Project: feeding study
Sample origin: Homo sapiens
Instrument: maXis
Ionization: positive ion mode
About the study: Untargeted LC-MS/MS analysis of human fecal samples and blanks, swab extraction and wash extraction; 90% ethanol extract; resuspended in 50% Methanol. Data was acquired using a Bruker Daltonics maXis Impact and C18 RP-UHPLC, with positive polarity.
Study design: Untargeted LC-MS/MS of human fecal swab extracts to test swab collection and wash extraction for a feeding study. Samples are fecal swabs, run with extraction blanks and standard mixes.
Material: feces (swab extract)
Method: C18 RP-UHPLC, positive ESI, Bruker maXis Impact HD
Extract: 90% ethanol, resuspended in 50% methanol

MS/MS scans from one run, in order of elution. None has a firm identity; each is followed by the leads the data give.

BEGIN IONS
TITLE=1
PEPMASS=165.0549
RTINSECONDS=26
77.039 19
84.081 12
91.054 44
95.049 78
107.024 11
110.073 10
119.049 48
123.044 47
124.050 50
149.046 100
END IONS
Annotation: Precursor loses C2H2O to 123.044, CH2O2 to 119.049, C2H2O3 to 91.054. No confident formula. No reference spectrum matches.

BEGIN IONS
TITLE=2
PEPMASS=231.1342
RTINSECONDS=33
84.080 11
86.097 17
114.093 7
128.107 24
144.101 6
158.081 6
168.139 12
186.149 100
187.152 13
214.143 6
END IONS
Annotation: Tentative composition C10H19N2O4+. Much of the strong signal is not assigned to this ion.

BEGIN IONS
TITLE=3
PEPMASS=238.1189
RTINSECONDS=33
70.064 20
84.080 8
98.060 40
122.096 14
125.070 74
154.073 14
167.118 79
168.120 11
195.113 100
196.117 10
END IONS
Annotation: Tentative composition C11H16N3O3+. (p = 0.68).
Peaks: m/z 70.064 C4H8N+; m/z 84.080 C5H10N+; m/z 98.060 C5H8NO+; m/z 122.096 C8H12N+; m/z 125.070 C6H9N2O+; m/z 167.118 C9H15N2O+ (C2HNO2 lost); m/z 195.113 C10H15N2O2+ (HNCO lost)

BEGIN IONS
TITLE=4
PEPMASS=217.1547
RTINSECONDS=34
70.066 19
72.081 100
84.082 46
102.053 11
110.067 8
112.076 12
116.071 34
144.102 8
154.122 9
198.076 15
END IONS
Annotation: Likely formula C10H20N2O3 ([M+H]+, ion C10H21N2O3+). (p = 0.74).
Peaks: m/z 70.066 C4H8N+; m/z 72.081 C4H10N+; m/z 84.082 C5H10N+; m/z 112.076 C6H10NO+; m/z 116.071 C5H10NO2+; m/z 144.102 C7H14NO2+ (C3H7NO lost); m/z 154.122 C9H16NO+ (CH5NO2 lost)

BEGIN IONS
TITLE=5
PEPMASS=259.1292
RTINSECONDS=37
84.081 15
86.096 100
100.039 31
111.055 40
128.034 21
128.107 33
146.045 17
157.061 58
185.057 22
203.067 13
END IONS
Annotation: Tentative composition C11H19N2O5+. (p = 0.69).
Peaks: m/z 84.081 C5H10N+; m/z 86.096 C5H12N+; m/z 100.039 C4H6NO2+; m/z 111.055 C5H7N2O+; m/z 128.034 C5H6NO3+; m/z 128.107 C7H14NO+; m/z 146.045 C5H8NO4+; m/z 157.061 C6H9N2O3+; m/z 185.057 C7H9N2O4+ (C4H10O lost); m/z 203.067 C7H11N2O5+ (C4H8 lost)

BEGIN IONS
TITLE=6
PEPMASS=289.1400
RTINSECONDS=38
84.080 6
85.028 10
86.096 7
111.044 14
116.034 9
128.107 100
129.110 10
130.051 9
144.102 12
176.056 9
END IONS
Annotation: Tentative composition C12H21N2O6+. (p = 0.70).
Peaks: m/z 84.080 C5H10N+; m/z 85.028 C4H5O2+; m/z 86.096 C5H12N+; m/z 111.044 C6H7O2+; m/z 116.034 C4H6NO3+; m/z 128.107 C7H14NO+; m/z 130.051 C5H8NO3+; m/z 144.102 C7H14NO2+; m/z 176.056 C6H10NO5+

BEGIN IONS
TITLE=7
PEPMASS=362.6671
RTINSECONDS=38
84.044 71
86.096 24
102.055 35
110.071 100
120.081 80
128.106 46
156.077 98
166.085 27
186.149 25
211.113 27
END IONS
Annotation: By mass alone: 102.055 C4H8NO2+, 86.096 C5H12N+. Often a marker: 86.096 (leucine or isoleucine immonium); isomers are possible. No confident formula. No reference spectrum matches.

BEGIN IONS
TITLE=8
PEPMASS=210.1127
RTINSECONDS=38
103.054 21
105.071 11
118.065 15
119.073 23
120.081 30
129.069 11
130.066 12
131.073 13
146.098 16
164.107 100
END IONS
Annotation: Likely 2-(2-hydroxyethylamino)-3-phenylpropanoic acid, O=C(O)C(Cc1ccccc1)NCCO (C11H15NO3, [M+H]+). Likely class: Carboxylic acids and derivatives. (p = 0.70).
Structure candidates for C11H15NO3 [M+H]+, most likely first: 70% 2-(2-hydroxyethylamino)-3-phenylpropanoic acid, O=C(O)C(Cc1ccccc1)NCCO; 30% not listed
Peaks: m/z 103.054 C8H7+; m/z 105.071 C8H9+; m/z 118.065 C8H8N+ (C3H8O3 lost); m/z 120.081 C8H10N+ phenylalanine immonium; m/z 129.069 C10H9+ (CH7NO3 lost); m/z 130.066 C9H8N+ (C2H8O3 lost); m/z 146.098 C10H12N+ (CH2O2 + H2O lost); m/z 164.107 C10H14NO+ (CH2O2 lost)

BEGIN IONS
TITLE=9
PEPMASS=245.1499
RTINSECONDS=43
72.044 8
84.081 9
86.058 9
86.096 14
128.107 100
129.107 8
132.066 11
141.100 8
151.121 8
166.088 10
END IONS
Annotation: Tentative composition C11H21N2O4+. (p = 0.57).
Peaks: m/z 72.044 C3H6NO+; m/z 84.081 C5H10N+; m/z 86.058 C4H8NO+; m/z 86.096 C5H12N+; m/z 128.107 C7H14NO+; m/z 132.066 C5H10NO3+; m/z 166.088 C9H12NO2+ (C2H9NO2 lost)

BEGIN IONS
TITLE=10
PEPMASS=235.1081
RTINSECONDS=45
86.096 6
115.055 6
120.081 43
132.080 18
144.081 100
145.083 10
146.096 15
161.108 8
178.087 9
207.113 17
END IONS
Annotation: Likely formula C12H14N2O3 ([M+H]+, ion C12H15N2O3+). (p = 0.72).
Peaks: m/z 115.055 C9H7+; m/z 120.081 C8H10N+; m/z 132.080 C9H10N+; m/z 144.081 C10H10N+ (C2H5NO3 lost); m/z 146.096 C10H12N+ (C2H3NO3 lost); m/z 161.108 C10H13N2+ (C2H2O3 lost); m/z 178.087 C10H12NO2+ (C2H3NO lost); m/z 207.113 C11H15N2O2+ (CO lost)

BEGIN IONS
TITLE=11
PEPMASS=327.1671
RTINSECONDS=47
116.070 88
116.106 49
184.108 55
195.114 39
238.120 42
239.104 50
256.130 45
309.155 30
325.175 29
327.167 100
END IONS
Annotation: Likely formula C14H22N4O5 ([M+H]+, ion C14H23N4O5+). (p = 0.83).
Structure candidates for C14H22N4O5 [M+H]+, most likely first: 5% Pro-Asn-Pro, NC(=O)CC(NC(=O)C1CCCN1)C(=O)N1CCCC1C(=O)O; 5% Asn-Pro-Pro, NC(=O)CC(N)C(=O)N1CCCC1C(=O)N1CCCC1C(=O)O; 90% not listed
Peaks: m/z 116.070 C5H10NO2+; m/z 116.106 C6H14NO+; m/z 184.108 C8H14N3O2+; m/z 195.114 C10H15N2O2+; m/z 238.120 C11H16N3O3+ (C3H7NO2 lost); m/z 239.104 C11H15N2O4+ (C3H8N2O lost); m/z 256.130 C11H18N3O4+ (C3H5NO lost); m/z 309.155 C14H21N4O4+ (H2O lost); m/z 327.167 C14H23N4O5+ precursor

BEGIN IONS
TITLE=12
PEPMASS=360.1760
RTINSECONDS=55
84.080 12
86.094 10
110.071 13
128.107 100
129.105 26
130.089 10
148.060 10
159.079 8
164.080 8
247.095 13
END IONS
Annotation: Likely formula C15H25N3O7 ([M+H]+, ion C15H26N3O7+). A better scan would help confirm this. (p = 0.77).
Peaks: m/z 84.080 C5H10N+; m/z 110.071 C5H8N3+; m/z 128.107 C7H14NO+; m/z 148.060 C5H10NO4+; m/z 159.079 C11H11O+

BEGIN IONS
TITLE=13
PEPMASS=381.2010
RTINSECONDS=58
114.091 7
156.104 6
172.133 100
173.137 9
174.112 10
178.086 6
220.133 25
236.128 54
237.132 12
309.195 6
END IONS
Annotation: By mass alone: 156.104 C8H14NO2+. Tentative formulas, best first: C19H29N2O6+, score 0.29. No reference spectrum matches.

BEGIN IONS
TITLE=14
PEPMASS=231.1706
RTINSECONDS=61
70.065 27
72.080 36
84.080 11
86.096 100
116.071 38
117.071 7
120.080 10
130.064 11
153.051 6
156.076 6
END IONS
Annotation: Tentatively H-Ile-Val-OH, CCC(C)C(N)C(=O)NC(C(=O)O)C(C)C or a related isomer (C11H22N2O3, [M+H]+). Likely class: Carboxylic acids and derivatives. (p = 0.58).
Structure candidates for C11H22N2O3 [M+H]+, most likely first: 11% H-Ile-Val-OH, CCC(C)C(N)C(=O)NC(C(=O)O)C(C)C; 9% Leucylvaline, CC(C)CC(N)C(=O)NC(C(=O)O)C(C)C; 80% not listed
Peaks: m/z 70.065 C4H8N+; m/z 72.080 C4H10N+; m/z 84.080 C5H10N+; m/z 86.096 C5H12N+; m/z 116.071 C5H10NO2+; m/z 117.071 C9H9+; m/z 120.080 C8H10N+

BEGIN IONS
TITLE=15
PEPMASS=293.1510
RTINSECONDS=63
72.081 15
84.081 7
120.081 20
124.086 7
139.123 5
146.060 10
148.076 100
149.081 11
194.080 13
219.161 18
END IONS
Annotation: By mass alone: 84.081 C5H10N+, 72.081 C4H10N+. Tentative formulas, best first: C15H21N2O4+, score 0.37. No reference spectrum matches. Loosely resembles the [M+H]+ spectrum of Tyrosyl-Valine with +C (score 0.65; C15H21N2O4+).

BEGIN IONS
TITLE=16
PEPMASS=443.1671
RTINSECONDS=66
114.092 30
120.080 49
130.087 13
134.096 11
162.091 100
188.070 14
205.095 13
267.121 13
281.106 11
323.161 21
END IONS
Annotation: Tentative formulas, best first: C19H27N2O10+, score 0.14. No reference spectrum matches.

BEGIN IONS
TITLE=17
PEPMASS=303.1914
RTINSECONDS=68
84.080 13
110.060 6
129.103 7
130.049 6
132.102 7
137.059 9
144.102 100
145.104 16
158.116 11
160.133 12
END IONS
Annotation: By mass alone: 84.080 C5H10N+. Tentative formulas, best first: C14H27N2O5+, score 0.26. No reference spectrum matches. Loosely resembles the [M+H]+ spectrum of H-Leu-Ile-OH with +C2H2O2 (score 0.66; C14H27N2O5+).

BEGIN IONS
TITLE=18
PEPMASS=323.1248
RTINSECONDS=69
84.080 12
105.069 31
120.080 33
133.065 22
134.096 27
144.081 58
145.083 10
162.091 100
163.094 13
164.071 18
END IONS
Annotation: Tentative composition C15H19N2O6+. (p = 0.65).
Structure candidates for C15H18N2O6 [M+H]+, most likely first: 12% O=CC(Cc1ccccc1)NCC(=O)NC(CC(=O)O)C(=O)O (in silico); 88% not listed
Peaks: m/z 84.080 C5H10N+; m/z 105.069 C8H9+; m/z 120.080 C8H10N+; m/z 133.065 C9H9O+; m/z 134.096 C9H12N+; m/z 144.081 C10H10N+; m/z 162.091 C10H12NO+; m/z 164.071 C9H10NO2+

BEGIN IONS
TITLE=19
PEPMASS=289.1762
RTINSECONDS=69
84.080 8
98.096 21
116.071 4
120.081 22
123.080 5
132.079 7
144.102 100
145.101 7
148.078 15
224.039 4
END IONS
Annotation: Likely formula C13H24N2O5 ([M+H]+, ion C13H25N2O5+). Likely class: Carboxylic acids and derivatives. (p = 0.88).
Peaks: m/z 84.080 C5H10N+; m/z 98.096 C6H12N+; m/z 116.071 C5H10NO2+; m/z 120.081 C8H10N+; m/z 144.102 C7H14NO2+; m/z 145.101 C11H13+

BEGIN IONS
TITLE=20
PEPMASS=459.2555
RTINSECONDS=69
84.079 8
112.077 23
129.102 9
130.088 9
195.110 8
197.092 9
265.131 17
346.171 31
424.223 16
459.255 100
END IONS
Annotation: By mass alone: 130.088 C6H12NO2+, 84.079 C5H10N+. Often a marker: 84.079 (lysine or pipecolate immonium); isomers are possible. No confident formula. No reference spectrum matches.

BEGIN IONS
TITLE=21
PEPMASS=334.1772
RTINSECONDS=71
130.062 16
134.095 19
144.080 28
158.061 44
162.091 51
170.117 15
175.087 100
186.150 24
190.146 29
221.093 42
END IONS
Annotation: Likely formula C17H23N3O4 ([M+H]+, ion C17H24N3O4+). A better scan would help confirm this. (p = 0.80).
Peaks: m/z 130.062 C4H8N3O2+; m/z 134.095 C9H12N+; m/z 144.080 C10H10N+; m/z 158.061 C10H8NO+; m/z 162.091 C10H12NO+; m/z 170.117 C9H16NO2+; m/z 175.087 C10H11N2O+; m/z 186.150 C10H20NO2+; m/z 221.093 C11H13N2O3+

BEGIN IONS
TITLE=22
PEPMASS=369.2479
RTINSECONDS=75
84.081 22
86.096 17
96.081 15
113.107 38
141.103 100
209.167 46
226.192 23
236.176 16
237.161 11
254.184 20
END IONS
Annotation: By mass alone: 113.107 C6H13N2+, 86.096 C5H12N+, 84.081 C5H10N+. Often a marker: 86.096 (leucine or isoleucine immonium), 84.081 (lysine or pipecolate immonium); isomers are possible. Tentative formulas, best first: C18H33N4O4+, score 0.17. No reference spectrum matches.

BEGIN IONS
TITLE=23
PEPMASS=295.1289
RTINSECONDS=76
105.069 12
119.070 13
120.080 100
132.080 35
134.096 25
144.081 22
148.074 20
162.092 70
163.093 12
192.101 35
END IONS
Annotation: Likely formula C14H18N2O5 ([M+H]+, ion C14H19N2O5+). (p = 0.89).
Peaks: m/z 105.069 C8H9+; m/z 119.070 C5H11O3+; m/z 120.080 C8H10N+; m/z 132.080 C9H10N+; m/z 134.096 C9H12N+; m/z 144.081 C10H10N+; m/z 162.092 C10H12NO+; m/z 192.101 C11H14NO2+

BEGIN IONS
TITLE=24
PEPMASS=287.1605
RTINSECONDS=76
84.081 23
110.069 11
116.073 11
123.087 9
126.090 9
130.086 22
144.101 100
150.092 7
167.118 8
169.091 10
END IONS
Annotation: Tentative composition C13H23N2O5+. A better scan would help confirm this. (p = 0.73).
Peaks: m/z 84.081 C5H10N+; m/z 126.090 C7H12NO+; m/z 130.086 C6H12NO2+; m/z 144.101 C7H14NO2+; m/z 150.092 C9H12NO+; m/z 167.118 C9H15N2O+

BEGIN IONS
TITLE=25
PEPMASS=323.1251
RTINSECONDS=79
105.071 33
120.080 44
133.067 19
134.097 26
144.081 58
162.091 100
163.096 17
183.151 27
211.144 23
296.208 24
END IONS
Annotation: Tentative formulas, best first: C15H19N2O6+, score 0.34. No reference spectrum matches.

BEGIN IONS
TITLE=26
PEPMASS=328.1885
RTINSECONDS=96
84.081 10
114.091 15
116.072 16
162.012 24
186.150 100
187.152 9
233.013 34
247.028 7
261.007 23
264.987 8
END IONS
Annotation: By mass alone: 116.072 C5H10NO2+, 84.081 C5H10N+. No confident formula. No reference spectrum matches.

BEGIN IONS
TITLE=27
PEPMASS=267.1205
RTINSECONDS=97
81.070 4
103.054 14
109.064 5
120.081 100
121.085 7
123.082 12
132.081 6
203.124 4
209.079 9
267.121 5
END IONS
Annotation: No confident formula. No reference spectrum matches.

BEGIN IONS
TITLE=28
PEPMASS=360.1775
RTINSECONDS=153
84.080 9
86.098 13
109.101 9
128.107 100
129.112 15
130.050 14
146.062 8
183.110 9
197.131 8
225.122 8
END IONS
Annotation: Likely formula C15H25N3O7 ([M+H]+, ion C15H26N3O7+). A better scan would help confirm this. (p = 0.85).
Peaks: m/z 84.080 C5H10N+; m/z 86.098 C5H12N+; m/z 109.101 C8H13+; m/z 128.107 C7H14NO+; m/z 130.050 C5H8NO3+; m/z 146.062 C9H8NO+; m/z 225.122 C11H17N2O3+

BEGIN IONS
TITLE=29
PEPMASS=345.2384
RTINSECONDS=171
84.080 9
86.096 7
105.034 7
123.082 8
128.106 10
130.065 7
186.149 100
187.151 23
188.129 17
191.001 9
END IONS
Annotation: Likely formula C17H32N2O5 ([M+H]+, ion C17H33N2O5+). Likely class: Carboxylic acids and derivatives. (p = 0.84).
Peaks: m/z 84.080 C5H10N+; m/z 86.096 C5H12N+; m/z 105.034 C7H5O+; m/z 128.106 C7H14NO+; m/z 130.065 C9H8N+; m/z 186.149 C10H20NO2+; m/z 188.129 C9H18NO3+

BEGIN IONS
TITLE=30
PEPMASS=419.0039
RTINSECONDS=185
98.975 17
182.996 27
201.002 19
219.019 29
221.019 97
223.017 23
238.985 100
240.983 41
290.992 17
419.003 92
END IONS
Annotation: [M+Na]+ of C12H19Cl3O8; probably Sucralose, OCC1OC(OC2(CCl)OC(CCl)C(O)C2O)C(O)C(O)C1Cl or a near isomer. Likely class: Organooxygen compounds. (p = 0.81).
Structure candidates for C12H19Cl3O8 [M+Na]+, most likely first: 30% Sucralose, OCC1OC(OC2(CCl)OC(CCl)C(O)C2O)C(O)C(O)C1Cl; 18% OC1C(CCl)OC(OC2(CCl)OC(CCl)C(O)C2O)C(O)C1O; 12% OCC1OC(CCl)(OC2OC(CCl)C(Cl)C(O)C2O)C(O)C1O; 11% OCC1(OC2OC(CCl)C(Cl)C(O)C2O)OC(CCl)C(O)C1O; 8% CC1(OC2OC(CO)C(Cl)C(O)C2O)OC(C(Cl)Cl)C(O)C1O; 21% not listed
Peaks: m/z 98.975 C2H5Cl2+; m/z 223.017 C11H8ClO3+; m/z 240.983 C11H7Cl2O2+; m/z 290.992 C9H14Cl3O4+; m/z 419.003 C12H19Cl3NaO8+ precursor
